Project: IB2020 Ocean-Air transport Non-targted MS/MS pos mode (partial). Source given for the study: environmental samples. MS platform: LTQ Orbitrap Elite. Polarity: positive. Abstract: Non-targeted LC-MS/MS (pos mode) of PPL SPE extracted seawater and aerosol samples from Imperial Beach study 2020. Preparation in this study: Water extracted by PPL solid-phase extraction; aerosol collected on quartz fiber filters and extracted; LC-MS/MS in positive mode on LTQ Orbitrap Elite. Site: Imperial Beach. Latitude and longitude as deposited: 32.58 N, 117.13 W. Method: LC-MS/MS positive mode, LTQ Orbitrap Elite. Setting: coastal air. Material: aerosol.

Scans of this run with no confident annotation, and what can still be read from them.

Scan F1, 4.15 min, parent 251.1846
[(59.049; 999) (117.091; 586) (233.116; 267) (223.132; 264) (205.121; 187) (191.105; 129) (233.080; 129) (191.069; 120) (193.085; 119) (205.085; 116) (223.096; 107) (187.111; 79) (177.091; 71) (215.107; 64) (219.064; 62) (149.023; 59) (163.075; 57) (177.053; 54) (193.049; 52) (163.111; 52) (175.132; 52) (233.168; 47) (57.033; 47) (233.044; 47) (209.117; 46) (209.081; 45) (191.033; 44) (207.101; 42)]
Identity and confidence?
[M+H]+ of C12H26O5; a weak lead is Tetrapropylene glycol, CC(O)COC(C)COC(C)COC(C)CO or something close to it. Class: Organooxygen compounds.
Ranked candidates for C12H26O5 [M+H]+: 0.26 Tetrapropylene glycol, CC(O)COC(C)COC(C)COC(C)CO; 0.11 CC(O)COCC(C)OC(C)COCC(C)O; 0.63 none of these
Fragment ions: 57.033 C3H5O+ (C9H22O4 lost); 59.049 C3H7O+ (C9H20O4 lost); 117.091 C6H13O2+ (C6H14O3 lost); 163.111 C11H15O+ (CH12O4 lost); 175.132 C9H19O3+ (C3H8O2 lost)

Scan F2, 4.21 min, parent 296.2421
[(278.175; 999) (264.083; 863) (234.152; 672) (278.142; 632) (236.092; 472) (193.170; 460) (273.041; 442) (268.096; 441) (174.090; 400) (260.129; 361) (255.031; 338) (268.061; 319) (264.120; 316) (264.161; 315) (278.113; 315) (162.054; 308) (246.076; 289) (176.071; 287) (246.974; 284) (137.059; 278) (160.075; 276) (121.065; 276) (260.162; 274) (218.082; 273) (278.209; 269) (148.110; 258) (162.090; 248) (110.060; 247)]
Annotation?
No confident formula. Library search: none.

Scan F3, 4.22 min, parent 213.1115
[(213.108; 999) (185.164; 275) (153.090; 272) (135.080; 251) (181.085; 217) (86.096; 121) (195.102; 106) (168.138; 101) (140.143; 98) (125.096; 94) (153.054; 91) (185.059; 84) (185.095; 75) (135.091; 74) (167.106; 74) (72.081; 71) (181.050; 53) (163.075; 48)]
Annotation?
Losses from the precursor: H2O to 195.102, CH4O to 181.085, CH2O2 to 167.106, C2H4O2 to 153.090. Small ions: 167.106 C10H15O2+, 153.090 C9H13O2+, 153.054 C8H9O3+, 135.091 C8H11N2+, 125.096 C8H13O+. No confident formula. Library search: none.

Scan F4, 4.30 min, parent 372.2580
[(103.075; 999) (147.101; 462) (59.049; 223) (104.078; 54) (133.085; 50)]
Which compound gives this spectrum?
[M+NH4]+ of C16H34O8, probably COCCOCCOCCOCCOCCOCCOCCOC. Class: Organooxygen compounds.
Ranked candidates for C16H34O8 [M+NH4]+: 0.79 COCCOCCOCCOCCOCCOCCOCCOC; 0.21 none of these
Fragment ions: 59.049 C3H7O+; 103.075 C5H11O2+ (piece *CCOCCOC); 133.085 C6H13O3+ (piece *COCCOCCOC); 147.101 C7H15O3+ (piece *CCOCCOCCOC)

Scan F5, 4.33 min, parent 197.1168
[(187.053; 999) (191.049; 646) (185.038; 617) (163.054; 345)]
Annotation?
Best ion formula, uncertain: C11H17O3+. A better scan would help confirm this.

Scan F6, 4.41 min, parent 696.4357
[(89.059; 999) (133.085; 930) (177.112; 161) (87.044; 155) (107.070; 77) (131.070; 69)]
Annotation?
[M+NH4]+ of C30H62O16, probably HO-PEG15-OH, OCCOCCOCCOCCOCCOCCOCCOCCOCCOCCOCCOCCOCCOCCOCCO. Class: Organooxygen compounds.
Ranked candidates for C30H62O16 [M+NH4]+: 0.89 HO-PEG15-OH, OCCOCCOCCOCCOCCOCCOCCOCCOCCOCCOCCOCCOCCOCCOCCO; 0.11 none of these
Fragment ions: 87.044 C4H7O2+; 89.059 C4H9O2+ (piece *CCOCCO); 107.070 C4H11O3+ (piece *OCCOCCO); 131.070 C6H11O3+; 133.085 C6H13O3+ (piece *CCOCCOCCO); 177.112 C8H17O4+ (piece *CCOCCOCCOCCO)

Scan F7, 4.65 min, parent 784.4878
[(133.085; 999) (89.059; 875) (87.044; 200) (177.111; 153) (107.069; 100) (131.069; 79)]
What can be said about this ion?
[M+NH4]+ of C34H70O18, probably HO-PEG17-OH, OCCOCCOCCOCCOCCOCCOCCOCCOCCOCCOCCOCCOCCOCCOCCOCCOCCO. Class: Organooxygen compounds.
Ranked candidates for C34H70O18 [M+NH4]+: 0.86 HO-PEG17-OH, OCCOCCOCCOCCOCCOCCOCCOCCOCCOCCOCCOCCOCCOCCOCCOCCOCCO; 0.14 none of these
Fragment ions: 87.044 C4H7O2+; 89.059 C4H9O2+ (piece *CCOCCO); 107.069 C4H11O3+ (piece *OCCOCCO); 131.069 C6H11O3+; 133.085 C6H13O3+ (piece *CCOCCOCCO); 177.111 C8H17O4+ (piece *CCOCCOCCOCCO)

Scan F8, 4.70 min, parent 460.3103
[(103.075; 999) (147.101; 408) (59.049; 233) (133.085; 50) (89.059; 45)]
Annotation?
[M+NH4]+ of C20H42O10, probably COCCOCCOCCOCCOCCOCCOCCOCCOCCOC. Class: Organooxygen compounds.
Ranked candidates for C20H42O10 [M+NH4]+: 0.73 COCCOCCOCCOCCOCCOCCOCCOCCOCCOC; 0.27 none of these
Fragment ions: 59.049 C3H7O+; 89.059 C4H9O2+ (piece *COCCOC); 103.075 C5H11O2+ (piece *CCOCCOC); 133.085 C6H13O3+ (piece *COCCOCCOC); 147.101 C7H15O3+ (piece *CCOCCOCCOC)

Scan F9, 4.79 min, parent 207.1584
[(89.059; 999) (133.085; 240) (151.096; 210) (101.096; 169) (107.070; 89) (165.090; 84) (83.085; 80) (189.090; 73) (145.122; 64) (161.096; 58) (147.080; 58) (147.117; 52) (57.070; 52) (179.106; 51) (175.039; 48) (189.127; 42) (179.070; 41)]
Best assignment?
Tentatively Triethylene glycol monobutyl ether, CCCCOCCOCCOCCO (C10H22O4, [M+H]+). Class: Organooxygen compounds.
Ranked candidates for C10H22O4 [M+H]+: 0.64 Triethylene glycol monobutyl ether, CCCCOCCOCCOCCO; 0.36 none of these
Fragment ions: 57.070 C4H9+ (C6H14O4 lost); 83.085 C6H11+ (C4H12O4 lost); 89.059 C4H9O2+ (C6H14O2 lost); 101.096 C6H13O+ (C4H10O3 lost); 107.070 C4H11O3+ (C6H12O lost); 133.085 C6H13O3+ (C4H10O lost); 145.122 C8H17O2+ (C2H6O2 lost); 151.096 C6H15O4+ (C4H8 lost)

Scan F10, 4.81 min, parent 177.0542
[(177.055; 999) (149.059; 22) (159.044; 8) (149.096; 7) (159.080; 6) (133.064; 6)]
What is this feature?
C10H9O3+; most likely C10H8O3 as [M+H]+. No structure assigned.
Fragment ions: 133.064 C9H9O+ (CO2 lost); 149.059 C9H9O2+ (CO lost); 159.044 C10H7O2+ (H2O lost); 177.055 precursor

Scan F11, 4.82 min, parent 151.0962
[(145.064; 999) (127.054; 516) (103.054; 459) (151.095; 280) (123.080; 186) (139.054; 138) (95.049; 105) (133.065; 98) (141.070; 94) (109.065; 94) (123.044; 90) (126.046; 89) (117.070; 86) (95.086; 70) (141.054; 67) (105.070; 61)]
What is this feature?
Ion formula C6H15O4+; adduct and structure open. A better scan would help confirm this.

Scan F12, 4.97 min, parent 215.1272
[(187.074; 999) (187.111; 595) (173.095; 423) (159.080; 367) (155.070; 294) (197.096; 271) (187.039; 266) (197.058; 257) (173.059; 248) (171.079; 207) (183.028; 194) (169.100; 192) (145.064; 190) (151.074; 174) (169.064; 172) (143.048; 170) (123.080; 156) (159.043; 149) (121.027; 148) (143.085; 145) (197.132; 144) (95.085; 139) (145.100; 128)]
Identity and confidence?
Ion formula C11H19O4+; adduct and structure open. This ion alone may not settle the call.

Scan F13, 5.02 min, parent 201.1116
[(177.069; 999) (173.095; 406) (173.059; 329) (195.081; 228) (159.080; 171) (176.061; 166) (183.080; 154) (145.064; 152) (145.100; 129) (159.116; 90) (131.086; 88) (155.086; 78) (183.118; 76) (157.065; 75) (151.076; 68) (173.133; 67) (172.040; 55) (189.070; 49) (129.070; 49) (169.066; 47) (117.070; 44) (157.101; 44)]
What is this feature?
Best ion formula, uncertain: C10H17O4+. This ion alone may not settle the call.

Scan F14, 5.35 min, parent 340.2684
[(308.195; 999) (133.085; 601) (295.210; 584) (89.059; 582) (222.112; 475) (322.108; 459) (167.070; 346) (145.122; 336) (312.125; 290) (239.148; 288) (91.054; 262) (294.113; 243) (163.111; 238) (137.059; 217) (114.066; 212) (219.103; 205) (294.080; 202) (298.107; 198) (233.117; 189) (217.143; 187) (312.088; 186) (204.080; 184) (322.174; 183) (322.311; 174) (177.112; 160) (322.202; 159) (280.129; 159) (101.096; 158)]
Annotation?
Ion formula C16H38NO6+; adduct and structure open. A better scan would help confirm this.

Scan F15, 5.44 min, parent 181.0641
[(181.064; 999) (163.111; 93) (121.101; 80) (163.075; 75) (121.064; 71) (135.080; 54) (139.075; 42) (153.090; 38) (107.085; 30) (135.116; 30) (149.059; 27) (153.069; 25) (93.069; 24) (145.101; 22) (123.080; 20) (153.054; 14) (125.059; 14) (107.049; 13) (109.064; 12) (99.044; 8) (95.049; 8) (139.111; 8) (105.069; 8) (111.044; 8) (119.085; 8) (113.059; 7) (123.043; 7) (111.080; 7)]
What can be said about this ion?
Best ion formula, uncertain: C13H9O+. May be an in-source fragment.

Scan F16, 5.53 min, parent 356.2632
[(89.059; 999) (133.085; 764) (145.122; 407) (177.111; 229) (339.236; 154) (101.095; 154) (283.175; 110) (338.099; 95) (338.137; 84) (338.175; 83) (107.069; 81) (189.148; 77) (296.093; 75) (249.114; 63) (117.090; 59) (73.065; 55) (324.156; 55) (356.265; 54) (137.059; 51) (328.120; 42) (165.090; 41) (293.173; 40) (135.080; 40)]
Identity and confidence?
Tentatively CCCCOCCOCCOCCOCCOCCOCCO (C16H34O7, [M+NH4]+). Class: Organooxygen compounds.
Ranked candidates for C16H34O7 [M+NH4]+: 0.67 CCCCOCCOCCOCCOCCOCCOCCO; 0.03 CC(C)COCCOCCOCCOCCOCCOCCO; 0.30 none of these
Fragment ions: 73.065 C4H9O+; 89.059 C4H9O2+; 101.095 C6H13O+; 107.069 C4H11O3+; 117.090 C6H13O2+; 133.085 C6H13O3+; 135.080 C9H11O+; 137.059 C8H9O2+; 145.122 C8H17O2+; 165.090 C10H13O2+ (C6H25NO5 lost); 177.111 C8H17O4+ (C8H21NO3 lost); 189.148 C10H21O3+ (C6H17NO4 lost); 283.175 C12H27O7+ (C4H11N lost); 339.236 C16H35O7+ (NH3 lost); 356.265 precursor

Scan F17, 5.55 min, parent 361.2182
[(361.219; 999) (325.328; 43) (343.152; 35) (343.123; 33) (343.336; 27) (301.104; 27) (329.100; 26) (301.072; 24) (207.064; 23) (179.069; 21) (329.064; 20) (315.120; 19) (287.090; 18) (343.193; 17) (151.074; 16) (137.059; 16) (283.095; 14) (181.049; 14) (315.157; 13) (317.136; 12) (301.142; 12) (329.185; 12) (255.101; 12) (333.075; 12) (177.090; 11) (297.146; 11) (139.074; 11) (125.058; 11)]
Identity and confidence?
Ion formula C16H34NaO7+; adduct and structure open. This ion alone may not settle the call.

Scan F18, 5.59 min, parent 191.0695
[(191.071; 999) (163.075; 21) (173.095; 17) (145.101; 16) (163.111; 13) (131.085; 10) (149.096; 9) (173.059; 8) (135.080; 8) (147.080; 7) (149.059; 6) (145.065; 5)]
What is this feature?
Best ion formula, uncertain: C11H11O3+.
Fragment ions: 135.080 C9H11O+ (C2O2 lost); 145.065 C10H9O+ (CH2O2 lost); 147.080 C10H11O+ (CO2 lost); 149.059 C9H9O2+ (C2H2O lost); 163.075 C10H11O2+ (CO lost); 173.059 C11H9O2+ (H2O lost); 191.071 precursor

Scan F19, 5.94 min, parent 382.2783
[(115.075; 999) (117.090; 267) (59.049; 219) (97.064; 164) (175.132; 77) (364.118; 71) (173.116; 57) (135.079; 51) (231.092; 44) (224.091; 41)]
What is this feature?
Best ion formula, uncertain: C18H40NO7+.
Fragment ions: 59.049 C3H7O+; 97.064 C6H9O+; 115.075 C6H11O2+; 117.090 C6H13O2+; 135.079 C9H11O+; 173.116 C9H17O3+; 175.132 C9H19O3+
